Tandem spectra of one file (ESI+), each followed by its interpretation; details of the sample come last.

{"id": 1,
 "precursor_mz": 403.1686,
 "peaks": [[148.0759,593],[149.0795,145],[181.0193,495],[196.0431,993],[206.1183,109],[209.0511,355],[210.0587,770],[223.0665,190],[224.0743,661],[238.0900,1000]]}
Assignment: Likely formula C21H26N2O4S ([M+H]+, ion C21H27N2O4S+). It comes off at 25.7 min.
Peak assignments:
148.0759 C9H10NO+
196.0431 C9H10NO2S+
206.1183 C12H16NO2+
210.0587 C10H12NO2S+
224.0743 C11H14NO2S+

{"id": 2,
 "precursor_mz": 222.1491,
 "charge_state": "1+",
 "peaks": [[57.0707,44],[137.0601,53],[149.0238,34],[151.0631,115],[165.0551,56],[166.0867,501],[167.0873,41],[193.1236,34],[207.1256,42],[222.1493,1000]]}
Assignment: Ion formula probably C13H20NO2+. It comes off at 25.8 min.
Peak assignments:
57.0707 C4H9+
137.0601 C8H9O2+ (C5H11N lost)
166.0867 C9H12NO2+ (C4H8 lost)
193.1236 C12H17O2+ (CH3N lost)
222.1493 C13H20NO2+ (precursor)

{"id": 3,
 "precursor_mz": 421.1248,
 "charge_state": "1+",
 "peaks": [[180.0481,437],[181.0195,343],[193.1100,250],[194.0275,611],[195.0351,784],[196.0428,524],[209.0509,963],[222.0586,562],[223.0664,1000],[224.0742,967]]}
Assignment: Ion formula probably C20H25N2O4S2+. It comes off at 27.1 min.
Peak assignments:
180.0481 C9H10NOS+
194.0275 C9H8NO2S+
196.0428 C9H10NO2S+
222.0586 C11H12NO2S+

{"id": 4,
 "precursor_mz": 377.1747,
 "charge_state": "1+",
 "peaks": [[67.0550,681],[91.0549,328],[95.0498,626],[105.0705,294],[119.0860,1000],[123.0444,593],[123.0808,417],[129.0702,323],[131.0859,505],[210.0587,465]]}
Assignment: Small ions: 67.0550 C5H7+. No confident formula. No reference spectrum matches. It comes off at 27.4 min.

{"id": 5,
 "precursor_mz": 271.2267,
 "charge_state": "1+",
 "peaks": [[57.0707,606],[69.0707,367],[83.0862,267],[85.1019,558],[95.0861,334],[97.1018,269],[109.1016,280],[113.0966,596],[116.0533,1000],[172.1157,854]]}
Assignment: Likely formula C16H30O3 ([M+H]+, ion C16H31O3+). It comes off at 27.5 min.
Possible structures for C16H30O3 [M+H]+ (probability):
10-keto palmitic acid, CCCCCCC(=O)CCCCCCCCC(=O)O: 30%
other: 70%
Peak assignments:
57.0707 C4H9+
69.0707 C5H9+
83.0862 C6H11+
85.1019 C6H13+
95.0861 C7H11+
97.1018 C7H13+
109.1016 C8H13+
113.0966 C7H13O+

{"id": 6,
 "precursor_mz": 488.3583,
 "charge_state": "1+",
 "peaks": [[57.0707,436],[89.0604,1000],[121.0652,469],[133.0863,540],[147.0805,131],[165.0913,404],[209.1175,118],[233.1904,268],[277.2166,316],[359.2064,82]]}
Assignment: [M+NH4]+ of C26H46O7; a weak lead is CC(C)(C)CC(C)(C)c1ccc(OCCOCCOCCOCCOCCOCCO)cc1 or something close to it. It comes off at 27.5 min.
Possible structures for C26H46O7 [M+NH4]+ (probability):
CC(C)(C)CC(C)(C)c1ccc(OCCOCCOCCOCCOCCOCCO)cc1: 45%
other: 55%
Peak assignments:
57.0707 C4H9+
121.0652 C8H9O+
147.0805 C10H11O+
165.0913 C10H13O2+
209.1175 C12H17O3+
233.1904 C16H25O+
359.2064 C18H31O7+

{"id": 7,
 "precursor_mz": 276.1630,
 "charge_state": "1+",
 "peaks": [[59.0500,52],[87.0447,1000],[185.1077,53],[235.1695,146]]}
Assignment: Small ions: 87.0447 C4H7O2+, 59.0500 C3H7O+. Ranked ion formulas (unconfirmed): C13H26NO3S+ (score 0.38, explains 64%). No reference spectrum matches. It comes off at 28.6 min.

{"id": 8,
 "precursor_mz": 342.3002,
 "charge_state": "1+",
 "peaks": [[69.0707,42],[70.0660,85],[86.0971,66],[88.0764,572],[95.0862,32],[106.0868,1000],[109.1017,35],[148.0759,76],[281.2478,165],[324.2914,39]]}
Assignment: Likely formula C20H39NO3 ([M+H]+, ion C20H40NO3+). It comes off at 30.1 min.
Peak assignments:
69.0707 C5H9+
70.0660 C4H8N+
86.0971 C5H12N+
88.0764 C4H10NO+
106.0868 C4H12NO2+
281.2478 C18H33O2+ (C2H7NO lost)

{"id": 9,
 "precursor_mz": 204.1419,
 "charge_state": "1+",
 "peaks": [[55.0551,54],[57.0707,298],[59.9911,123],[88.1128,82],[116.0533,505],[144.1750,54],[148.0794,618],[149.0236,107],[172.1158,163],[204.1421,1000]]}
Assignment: [M+H]+ of C10H21NOS; a weak lead is O-methyl N,N-dibutylcarbamothioate, CCCCN(CCCC)C(=S)OC or something close to it. It comes off at 30.1 min.
Possible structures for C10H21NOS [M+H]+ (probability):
O-methyl N,N-dibutylcarbamothioate, CCCCN(CCCC)C(=S)OC: 40%
other: 60%
Peak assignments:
55.0551 C4H7+
57.0707 C4H9+
59.9911 CH2NS+
88.1128 C5H14N+
116.0533 C5H10NS+ (C5H12O lost)
144.1750 C9H22N+ (COS lost)
148.0794 C6H14NOS+ (C4H8 lost)
172.1158 C9H18NS+ (CH4O lost)
204.1421 C10H22NOS+ (precursor)

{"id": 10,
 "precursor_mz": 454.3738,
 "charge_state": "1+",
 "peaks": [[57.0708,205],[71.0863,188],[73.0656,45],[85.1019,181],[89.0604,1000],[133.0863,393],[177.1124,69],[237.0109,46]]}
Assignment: [M+NH4]+ of C23H48O7; a weak lead is CCCCCCCCCCCOCCOCCOCCOCCOCCOCCO or something close to it. It comes off at 30.1 min.
Possible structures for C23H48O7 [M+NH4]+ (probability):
CCCCCCCCCCCOCCOCCOCCOCCOCCOCCO: 39%
other: 61%
Peak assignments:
57.0708 C4H9+
71.0863 C5H11+
73.0656 C4H9O+
85.1019 C6H13+
89.0604 C4H9O2+
133.0863 C6H13O3+
177.1124 C8H17O4+

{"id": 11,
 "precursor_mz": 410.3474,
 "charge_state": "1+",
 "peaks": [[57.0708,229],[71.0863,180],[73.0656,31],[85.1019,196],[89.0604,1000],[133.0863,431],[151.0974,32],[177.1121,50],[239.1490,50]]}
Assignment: [M+NH4]+ of C21H44O6; a weak lead is 2-[2-[2-[2-(2-undecoxyethoxy)ethoxy]ethoxy]ethoxy]ethanol, CCCCCCCCCCCOCCOCCOCCOCCOCCO or something close to it. Class: Organooxygen compounds. It comes off at 30.4 min.
Possible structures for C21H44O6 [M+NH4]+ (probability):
2-[2-[2-[2-(2-undecoxyethoxy)ethoxy]ethoxy]ethoxy]ethanol, CCCCCCCCCCCOCCOCCOCCOCCOCCO: 34%
CC(C)CCCCCCCCOCCOCCOCCOCCOCCO: 6%
CCCCCCCC(C)CCOCCOCCOCCOCCOCCO: 5%
CCC(C)CCCCCCCOCCOCCOCCOCCOCCO: 5%
other: 50%
Peak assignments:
57.0708 C4H9+
71.0863 C5H11+
85.1019 C6H13+
239.1490 C10H23O6+

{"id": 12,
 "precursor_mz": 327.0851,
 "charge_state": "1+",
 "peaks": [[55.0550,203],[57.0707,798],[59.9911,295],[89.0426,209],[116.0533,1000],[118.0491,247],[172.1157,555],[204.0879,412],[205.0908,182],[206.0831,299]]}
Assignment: Small ions: 118.0491 C4H8NO3+, 57.0707 C4H9+, 55.0550 C4H7+. Ranked ion formulas (unconfirmed): C10H19N2O8S+ (score 0.17, explains 84%). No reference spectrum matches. It comes off at 30.9 min.

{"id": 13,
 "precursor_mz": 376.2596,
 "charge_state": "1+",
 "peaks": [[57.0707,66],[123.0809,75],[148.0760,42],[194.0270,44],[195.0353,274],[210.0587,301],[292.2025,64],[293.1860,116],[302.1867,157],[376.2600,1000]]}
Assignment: Ion formula probably C21H34N3O3+. It comes off at 31.5 min.

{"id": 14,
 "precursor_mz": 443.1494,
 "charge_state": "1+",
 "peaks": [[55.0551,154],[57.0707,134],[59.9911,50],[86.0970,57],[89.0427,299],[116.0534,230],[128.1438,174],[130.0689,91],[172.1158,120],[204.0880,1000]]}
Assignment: Small ions: 128.1438 C8H18N+, 86.0970 C5H12N+, 57.0707 C4H9+, 55.0551 C4H7+. No confident formula. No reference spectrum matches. It comes off at 31.6 min.

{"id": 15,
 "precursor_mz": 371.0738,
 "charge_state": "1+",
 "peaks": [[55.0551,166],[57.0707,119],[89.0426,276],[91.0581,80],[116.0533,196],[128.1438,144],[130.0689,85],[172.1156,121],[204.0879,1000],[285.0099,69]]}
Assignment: Small ions: 128.1438 C8H18N+, 57.0707 C4H9+, 55.0551 C4H7+. No confident formula. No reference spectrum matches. It comes off at 31.7 min.

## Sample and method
Source given for the study: environmental samples
Study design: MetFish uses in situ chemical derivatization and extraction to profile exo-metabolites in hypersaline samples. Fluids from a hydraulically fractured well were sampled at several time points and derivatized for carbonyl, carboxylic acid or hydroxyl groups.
Sample metadata: method: hydroxyl derivatization
Study: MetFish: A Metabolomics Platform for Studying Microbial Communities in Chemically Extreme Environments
